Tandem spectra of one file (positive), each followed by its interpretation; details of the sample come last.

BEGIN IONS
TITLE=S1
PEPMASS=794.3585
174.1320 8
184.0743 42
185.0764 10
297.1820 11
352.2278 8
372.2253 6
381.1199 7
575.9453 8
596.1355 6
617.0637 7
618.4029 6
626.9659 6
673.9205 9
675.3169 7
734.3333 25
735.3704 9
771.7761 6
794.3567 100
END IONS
Mass differences fit C2H4O2 to 734.3333. Elutes at 6.4 min.

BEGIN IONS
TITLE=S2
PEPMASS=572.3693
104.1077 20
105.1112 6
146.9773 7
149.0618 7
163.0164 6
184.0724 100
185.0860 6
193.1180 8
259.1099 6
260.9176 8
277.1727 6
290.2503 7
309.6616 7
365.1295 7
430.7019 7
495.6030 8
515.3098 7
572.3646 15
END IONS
Likely formula C30H54NO7P ([M+H]+, ion C30H55NO7P+). Likely class: Glycerophospholipids. Elutes at 7.0 min.
Peak formulas, by exact mass: 104.1077 C5H14NO+ | 515.3098 C27H48O7P+ | 572.3646 precursor

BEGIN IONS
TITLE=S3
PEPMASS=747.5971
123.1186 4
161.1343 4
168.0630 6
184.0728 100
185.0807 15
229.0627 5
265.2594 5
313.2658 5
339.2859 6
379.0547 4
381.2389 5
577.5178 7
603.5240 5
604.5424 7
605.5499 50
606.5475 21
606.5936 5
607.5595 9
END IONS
Tentatively the lipid SM 36:1;O3 (C41H83N2O7P, [M+H]+). Elutes at 6.7 min.
Peak formulas, by exact mass: 185.0807 C9H13O4+ | 339.2859 C21H39O3+ | 604.5424 C35H75NO4P+

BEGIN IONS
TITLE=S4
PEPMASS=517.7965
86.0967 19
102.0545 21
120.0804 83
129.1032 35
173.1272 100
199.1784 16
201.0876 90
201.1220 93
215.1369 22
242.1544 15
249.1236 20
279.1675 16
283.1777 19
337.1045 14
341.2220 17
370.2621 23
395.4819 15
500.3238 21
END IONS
Small ions: 129.1032 C6H13N2O+, 120.0804 C8H10N+, 102.0545 C4H8NO2+, 86.0967 C5H12N+. Elutes at 3.9 min.

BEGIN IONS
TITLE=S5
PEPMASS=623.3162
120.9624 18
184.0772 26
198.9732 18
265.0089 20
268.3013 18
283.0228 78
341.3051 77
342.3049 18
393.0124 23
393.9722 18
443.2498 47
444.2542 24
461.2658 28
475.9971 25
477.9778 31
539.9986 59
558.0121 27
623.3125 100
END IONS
Mass differences fit C6H10O5 to 461.2658, C6H12O6 to 443.2498. Elutes at 7.3 min.

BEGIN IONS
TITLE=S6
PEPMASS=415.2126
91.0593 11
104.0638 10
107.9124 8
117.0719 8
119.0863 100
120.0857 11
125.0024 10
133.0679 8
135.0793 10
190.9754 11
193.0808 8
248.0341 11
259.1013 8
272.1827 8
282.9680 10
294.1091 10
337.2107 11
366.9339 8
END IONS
Ion formula probably C24H31O6+. Elutes at 5.9 min.
Peak formulas, by exact mass: 119.0863 C9H11+ | 135.0793 C9H11O+
Structure candidates for C24H30O6 [M+H]+, most likely first: Dimethyldibenzylidene sorbitol, Cc1ccc(C2OC3COC(c4ccc(C)c(C)c4)OC3C(C(O)CO)O2)cc1C: 0.06 | CCc1ccc(C2OC3COC(c4ccc(CC)cc4)OC3C(C(O)CO)O2)cc1: 0.04 | none of these: 0.90

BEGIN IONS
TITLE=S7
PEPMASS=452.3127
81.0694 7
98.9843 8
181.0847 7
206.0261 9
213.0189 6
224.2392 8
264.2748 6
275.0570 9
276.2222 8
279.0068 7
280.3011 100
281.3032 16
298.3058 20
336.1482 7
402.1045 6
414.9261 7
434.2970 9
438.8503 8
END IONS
Ion formula probably C22H47NO6P+. Elutes at 7.1 min.
Peak formulas, by exact mass: 81.0694 C6H9+ | 98.9843 H4O4P+ | 181.0847 C10H13O3+ | 280.3011 C19H38N+

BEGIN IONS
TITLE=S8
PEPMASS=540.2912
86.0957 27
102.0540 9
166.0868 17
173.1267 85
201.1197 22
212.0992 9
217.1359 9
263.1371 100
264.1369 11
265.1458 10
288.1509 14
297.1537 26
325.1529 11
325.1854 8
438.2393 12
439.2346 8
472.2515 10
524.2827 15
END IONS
Small ions: 102.0540 C4H8NO2+, 86.0957 C5H12N+. Elutes at 4.0 min.

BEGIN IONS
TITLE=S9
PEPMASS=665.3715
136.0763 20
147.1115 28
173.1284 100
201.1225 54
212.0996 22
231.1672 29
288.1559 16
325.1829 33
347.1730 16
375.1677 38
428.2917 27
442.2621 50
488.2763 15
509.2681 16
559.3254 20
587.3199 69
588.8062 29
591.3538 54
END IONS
Mass differences fit C6H6 to 587.3199. Small ions: 147.1115 C6H15N2O2+, 136.0763 C8H10NO+. Elutes at 4.5 min.

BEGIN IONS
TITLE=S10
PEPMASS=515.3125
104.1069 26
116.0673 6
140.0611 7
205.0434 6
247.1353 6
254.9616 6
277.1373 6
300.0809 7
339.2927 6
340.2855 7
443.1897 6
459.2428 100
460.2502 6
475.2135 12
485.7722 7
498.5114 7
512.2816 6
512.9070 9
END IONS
Small ions: 104.1069 C5H14NO+. Elutes at 6.7 min.

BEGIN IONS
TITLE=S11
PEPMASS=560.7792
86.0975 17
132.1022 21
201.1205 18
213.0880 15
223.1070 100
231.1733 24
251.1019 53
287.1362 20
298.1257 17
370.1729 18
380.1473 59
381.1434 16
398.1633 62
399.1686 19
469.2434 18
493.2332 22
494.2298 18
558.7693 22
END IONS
Small ions: 86.0975 C5H12N+. Elutes at 4.0 min.

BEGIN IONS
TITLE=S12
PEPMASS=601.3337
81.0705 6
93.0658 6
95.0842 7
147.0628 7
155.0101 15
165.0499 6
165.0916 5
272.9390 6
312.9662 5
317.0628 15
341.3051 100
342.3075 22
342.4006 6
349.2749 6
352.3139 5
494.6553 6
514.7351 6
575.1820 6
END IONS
Probably LPI 18:0, C27H53O12P, as [M+H]+. Elutes at 7.5 min.
Peak formulas, by exact mass: 81.0705 C6H9+ | 95.0842 C7H11+ | 155.0101 C3H8O5P+ | 165.0916 C10H13O2+ | 341.3051 C21H41O3+

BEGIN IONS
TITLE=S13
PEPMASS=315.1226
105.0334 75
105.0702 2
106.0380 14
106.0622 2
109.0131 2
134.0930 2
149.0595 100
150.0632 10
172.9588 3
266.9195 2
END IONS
Likely Diethylene glycol dibenzoate, O=C(OCCOCCOC(=O)c1ccccc1)c1ccccc1 (C18H18O5, [M+H]+). Elutes at 6.2 min.
Peak formulas, by exact mass: 105.0334 C7H5O+ benzoyl | 149.0595 C9H9O2+ (piece *CCOC(=O)c1ccccc1)
Structure candidates for C18H18O5 [M+H]+, most likely first: Diethylene glycol dibenzoate, O=C(OCCOCCOC(=O)c1ccccc1)c1ccccc1: 0.83 | none of these: 0.17

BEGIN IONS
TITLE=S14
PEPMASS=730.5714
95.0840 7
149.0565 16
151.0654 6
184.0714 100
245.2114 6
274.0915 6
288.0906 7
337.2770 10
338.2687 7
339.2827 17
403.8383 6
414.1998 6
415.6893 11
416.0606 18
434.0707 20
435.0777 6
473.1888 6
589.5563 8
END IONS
Ion formula probably C41H81NO7P+. Elutes at 6.4 min.
Peak formulas, by exact mass: 95.0840 C7H11+ | 245.2114 C14H29O3+ | 338.2687 C20H36NO3+ | 589.5563 C39H73O3+

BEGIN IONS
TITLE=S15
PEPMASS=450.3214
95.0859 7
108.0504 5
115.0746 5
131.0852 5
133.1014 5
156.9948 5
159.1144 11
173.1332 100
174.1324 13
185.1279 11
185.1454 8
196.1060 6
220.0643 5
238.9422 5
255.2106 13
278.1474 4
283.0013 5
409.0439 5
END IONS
Ion formula probably C26H44NO5+. Elutes at 7.5 min.
Peak formulas, by exact mass: 95.0859 C7H11+ | 115.0746 C6H11O2+ | 131.0852 C10H11+ | 133.1014 C10H13+ | 173.1332 C13H17+ | 255.2106 C19H27+

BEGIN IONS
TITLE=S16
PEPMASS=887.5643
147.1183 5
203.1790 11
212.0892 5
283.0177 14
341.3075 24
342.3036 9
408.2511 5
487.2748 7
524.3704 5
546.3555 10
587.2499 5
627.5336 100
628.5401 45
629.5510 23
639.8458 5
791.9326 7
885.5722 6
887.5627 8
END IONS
Probably PI 38:4, C47H83O13P, as [M+H]+. Elutes at 7.4 min.
Peak formulas, by exact mass: 203.1790 C15H23+ | 627.5336 C41H71O4+ | 629.5510 C41H73O4+ | 887.5627 precursor

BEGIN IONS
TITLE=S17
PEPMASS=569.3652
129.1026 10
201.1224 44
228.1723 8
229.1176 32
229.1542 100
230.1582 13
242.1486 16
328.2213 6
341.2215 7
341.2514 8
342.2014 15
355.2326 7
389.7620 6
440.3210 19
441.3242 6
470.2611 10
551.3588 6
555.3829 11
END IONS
Likely formula C27H48N6O7 ([M+H]+, ion C27H49N6O7+). Likely class: Polypeptides. A better scan would help confirm this. Elutes at 4.6 min.
Peak formulas, by exact mass: 129.1026 C6H13N2O+ | 201.1224 C9H17N2O3+ | 228.1723 C16H22N+ | 229.1542 C11H21N2O3+ | 242.1486 C11H20N3O3+ | 328.2213 C16H30N3O4+ | 342.2014 C16H28N3O5+ | 355.2326 C17H31N4O4+ | 440.3210 C22H42N5O4+ | 470.2611 C21H36N5O7+

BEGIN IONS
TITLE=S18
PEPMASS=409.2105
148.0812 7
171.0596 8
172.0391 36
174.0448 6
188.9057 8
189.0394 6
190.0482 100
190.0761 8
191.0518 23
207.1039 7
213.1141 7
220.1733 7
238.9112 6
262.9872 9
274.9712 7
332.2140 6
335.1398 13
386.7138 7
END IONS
Ion formula probably C24H29N2O4+. A better scan would help confirm this. Elutes at 5.6 min.
Peak formulas, by exact mass: 172.0391 C10H6NO2+ | 190.0482 C10H8NO3+ | 335.1398 C20H19N2O3+

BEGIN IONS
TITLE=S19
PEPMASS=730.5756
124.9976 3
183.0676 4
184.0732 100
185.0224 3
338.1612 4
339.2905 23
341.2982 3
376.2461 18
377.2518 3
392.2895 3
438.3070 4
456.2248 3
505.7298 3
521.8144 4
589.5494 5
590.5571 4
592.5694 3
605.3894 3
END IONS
Ion formula probably C41H81NO7P+. Elutes at 6.9 min.
Peak formulas, by exact mass: 339.2905 C21H39O3+ | 376.2461 C22H34NO4+

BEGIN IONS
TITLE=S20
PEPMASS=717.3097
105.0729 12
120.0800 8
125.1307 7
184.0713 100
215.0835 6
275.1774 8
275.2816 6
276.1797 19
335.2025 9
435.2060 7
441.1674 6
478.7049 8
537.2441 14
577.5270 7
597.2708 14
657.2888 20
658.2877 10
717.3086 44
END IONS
Tentative formulas, best first: C39H49N4O5S2+ (score 0.10, explains 85%). Mass differences fit C2H4O2 to 657.2888, C6H12O6 to 537.2441. Small ions: 125.1307 C9H17+. Elutes at 6.9 min.

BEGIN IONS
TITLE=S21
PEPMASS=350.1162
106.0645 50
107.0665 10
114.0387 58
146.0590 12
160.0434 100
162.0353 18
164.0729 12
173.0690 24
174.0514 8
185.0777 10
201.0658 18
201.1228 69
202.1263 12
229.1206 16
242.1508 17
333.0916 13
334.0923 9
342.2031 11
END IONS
[M+H]+ of C16H19N3O4S; a weak lead is Ampicillin, CC1(C)SC2C(NC(=O)C(N)c3ccccc3)C(=O)N2C1C(=O)O or something close to it. Likely class: Lactams. Elutes at 4.4 min.
Peak formulas, by exact mass: 106.0645 C7H8N+ | 146.0590 C9H8NO+ | 160.0434 C6H10NO2S+ | 162.0353 C9H8NS+ | 164.0729 C6H14NO2S+ | 173.0690 C10H9N2O+ | 174.0514 C5H8N3O4+ | 201.0658 C11H9N2O2+ | 229.1206 C15H17O2+ | 333.0916 C16H17N2O4S+
Structure candidates for C16H19N3O4S [M+H]+, most likely first: Ampicillin, CC1(C)SC2C(NC(=O)C(N)c3ccccc3)C(=O)N2C1C(=O)O: 0.58 | CC1(C(=O)O)CSC2C(NC(=O)C(N)c3ccccc3)C(=O)N2C1: 0.05 | CC1(C)SC(=O)C(NC(=O)C(N)c2ccccc2)=CNC1C(=O)O: 0.05 | none of these: 0.32

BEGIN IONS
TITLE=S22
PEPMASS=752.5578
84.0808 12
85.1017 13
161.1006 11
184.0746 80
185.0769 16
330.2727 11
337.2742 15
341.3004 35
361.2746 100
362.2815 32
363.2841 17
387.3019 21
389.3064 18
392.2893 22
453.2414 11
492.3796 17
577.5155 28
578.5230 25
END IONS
Ion formula probably C43H79NO7P+. Likely class: Glycerophospholipids. Elutes at 7.4 min.
Peak formulas, by exact mass: 84.0808 C5H10N+ | 85.1017 C6H13+ | 337.2742 C21H37O3+ | 361.2746 C23H37O3+ | 392.2893 C20H43NO4P+ | 453.2414 C24H38O6P+ | 492.3796 C26H55NO5P+ | 577.5155 C37H69O4+

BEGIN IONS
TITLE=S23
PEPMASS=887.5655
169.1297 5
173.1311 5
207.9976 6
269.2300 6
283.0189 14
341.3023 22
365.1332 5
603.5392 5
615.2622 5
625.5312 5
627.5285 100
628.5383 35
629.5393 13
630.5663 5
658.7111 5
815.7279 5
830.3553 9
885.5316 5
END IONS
Probably PI 38:4, C47H83O13P, as [M+H]+. Elutes at 7.2 min.
Peak formulas, by exact mass: 173.1311 C13H17+ | 283.0189 C8H12O9P+ | 341.3023 C21H41O3+

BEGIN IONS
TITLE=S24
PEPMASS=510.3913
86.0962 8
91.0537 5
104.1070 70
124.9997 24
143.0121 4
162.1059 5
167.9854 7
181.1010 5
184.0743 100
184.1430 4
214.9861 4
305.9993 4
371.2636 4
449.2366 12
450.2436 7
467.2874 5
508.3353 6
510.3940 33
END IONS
Composition C26H57NO6P+; not identified further. Elutes at 7.6 min.

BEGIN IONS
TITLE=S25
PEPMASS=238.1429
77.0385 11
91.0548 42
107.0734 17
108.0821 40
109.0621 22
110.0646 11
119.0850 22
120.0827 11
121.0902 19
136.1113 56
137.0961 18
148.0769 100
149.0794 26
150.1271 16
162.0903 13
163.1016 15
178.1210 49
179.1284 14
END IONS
Likely formula C13H19NO3 ([M+H]+, ion C13H20NO3+). Elutes at 5.0 min.
Peak formulas, by exact mass: 77.0385 C6H5+ | 91.0548 C7H7+ | 119.0850 C9H11+ | 136.1113 C9H14N+ | 137.0961 C9H13O+ | 150.1271 C10H16N+ | 162.0903 C10H12NO+ | 178.1210 C11H16NO+

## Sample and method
Species: Homo sapiens
Acquired on: maXis
Study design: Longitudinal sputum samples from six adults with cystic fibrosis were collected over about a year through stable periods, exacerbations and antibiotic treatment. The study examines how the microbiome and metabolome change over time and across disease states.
Clinical group: cystic fibrosis
Method: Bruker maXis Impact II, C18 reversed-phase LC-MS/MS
Material: sputum
Extract: ethyl acetate and methanol
Dataset: Longitudinal CF Sputum Samples
Repository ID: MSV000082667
